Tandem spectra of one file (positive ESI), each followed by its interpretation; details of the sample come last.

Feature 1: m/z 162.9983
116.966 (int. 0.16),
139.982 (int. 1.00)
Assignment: Likely inorganic or metal-containing ion. Elutes at 4.4 min.

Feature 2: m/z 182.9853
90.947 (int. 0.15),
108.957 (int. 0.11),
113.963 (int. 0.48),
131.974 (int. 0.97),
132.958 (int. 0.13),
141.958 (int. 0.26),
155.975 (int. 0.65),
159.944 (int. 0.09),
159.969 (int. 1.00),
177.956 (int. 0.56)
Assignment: Likely inorganic or metal-containing ion. Elutes at 4.4 min.

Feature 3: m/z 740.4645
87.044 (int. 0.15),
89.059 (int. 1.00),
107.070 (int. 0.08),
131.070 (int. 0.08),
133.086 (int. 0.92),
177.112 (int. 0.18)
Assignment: Likely HO-PEG16-OH, OCCOCCOCCOCCOCCOCCOCCOCCOCCOCCOCCOCCOCCOCCOCCOCCO (C32H66O17, [M+NH4]+). Class: Organooxygen compounds. Elutes at 4.5 min.
Structure candidates for C32H66O17 [M+NH4]+, most likely first: HO-PEG16-OH, OCCOCCOCCOCCOCCOCCOCCOCCOCCOCCOCCOCCOCCOCCOCCOCCO: 0.83; other: 0.17
Peaks: 87.044 = C4H7O2+; 89.059 = C4H9O2+ from *CCOCCO; 107.070 = C4H11O3+ from *OCCOCCO; 131.070 = C6H11O3+; 133.086 = C6H13O3+ from *CCOCCOCCO; 177.112 = C8H17O4+ from *CCOCCOCCOCCO

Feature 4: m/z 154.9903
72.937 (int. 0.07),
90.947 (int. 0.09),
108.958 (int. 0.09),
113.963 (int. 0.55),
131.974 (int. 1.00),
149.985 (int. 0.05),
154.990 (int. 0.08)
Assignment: Likely inorganic or metal-containing ion. Elutes at 4.6 min.

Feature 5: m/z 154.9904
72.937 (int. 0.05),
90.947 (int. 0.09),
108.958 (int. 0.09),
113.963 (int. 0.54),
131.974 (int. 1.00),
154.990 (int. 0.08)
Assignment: Likely inorganic or metal-containing ion. Elutes at 4.6 min.

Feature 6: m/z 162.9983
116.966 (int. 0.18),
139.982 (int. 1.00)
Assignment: Likely inorganic or metal-containing ion. Elutes at 4.9 min.

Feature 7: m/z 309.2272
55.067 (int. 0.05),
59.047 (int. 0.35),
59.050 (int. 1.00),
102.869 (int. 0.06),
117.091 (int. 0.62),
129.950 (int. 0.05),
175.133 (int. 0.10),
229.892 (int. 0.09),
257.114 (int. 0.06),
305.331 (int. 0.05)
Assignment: Ion C15H33O6+, likely [M+H]+ of C15H32O6; structure open. A better scan would help confirm this. Elutes at 5.0 min.
Structure candidates for C15H32O6 [M+H]+, most likely first: PPG (5), CC(O)COC(C)COC(C)COC(C)COC(C)CO: 0.30; CC(O)COC(C)COCC(C)OCC(C)OCC(C)O: 0.19; other: 0.51
Peaks: 59.050 = C3H7O+; 117.091 = C6H13O2+ (loss of C9H20O4); 175.133 = C9H19O3+ (loss of C6H14O3)

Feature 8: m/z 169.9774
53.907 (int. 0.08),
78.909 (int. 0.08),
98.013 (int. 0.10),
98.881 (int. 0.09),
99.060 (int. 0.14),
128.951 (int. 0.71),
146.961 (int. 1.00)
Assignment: Likely inorganic or metal-containing ion. A better scan would help confirm this. Elutes at 5.0 min.

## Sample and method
Instrument: LTQ Orbitrap Elite
Run details: method: LC-MS/MS positive mode, LTQ Orbitrap Elite; run type: blank
Dataset: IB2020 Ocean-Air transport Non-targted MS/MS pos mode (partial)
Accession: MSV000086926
